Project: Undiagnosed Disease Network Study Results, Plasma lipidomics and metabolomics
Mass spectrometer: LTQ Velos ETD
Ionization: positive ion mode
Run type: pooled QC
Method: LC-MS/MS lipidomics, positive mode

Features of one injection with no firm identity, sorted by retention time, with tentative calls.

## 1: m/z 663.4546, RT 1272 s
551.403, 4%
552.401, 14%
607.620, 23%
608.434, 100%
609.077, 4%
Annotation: [M+H]+ of C42H63O4P, probably Tris(2,4-di-tert-butylphenyl)phosphate, CC(C)(C)c1ccc(OP(=O)(Oc2ccc(C(C)(C)C)cc2C(C)(C)C)Oc2ccc(C(C)(C)C)cc2C(C)(C)C)c(C(C)(C)C)c1. Likely class: Organic phosphoric acids and derivatives. A better scan would help confirm this. Estimated probability 0.77.
Annotated peaks: 608.434: C39H61O3P+•
Chance of each structure for C42H63O4P [M+H]+: Tris(2,4-di-tert-butylphenyl)phosphate, CC(C)(C)c1ccc(OP(=O)(Oc2ccc(C(C)(C)C)cc2C(C)(C)C)Oc2ccc(C(C)(C)C)cc2C(C)(C)C)c(C(C)(C)C)c1 (0.77) | none of these (0.23)

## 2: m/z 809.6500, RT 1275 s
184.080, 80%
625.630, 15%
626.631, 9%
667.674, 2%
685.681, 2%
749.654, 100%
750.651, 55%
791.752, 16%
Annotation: Best ion formula, uncertain: C47H90N2O6P+.

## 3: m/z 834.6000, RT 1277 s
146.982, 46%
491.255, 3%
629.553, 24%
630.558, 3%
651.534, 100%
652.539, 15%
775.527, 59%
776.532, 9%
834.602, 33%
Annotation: Best ion formula, uncertain: C46H86NNaO8P+. Likely class: Glycerophospholipids. Estimated probability 0.59.
Annotated peaks: 834.602: C46H86NNaO8P+ precursor | 775.527: C43H77NaO8P+ loss of C3H9N | 146.982: C2H5NaO4P+
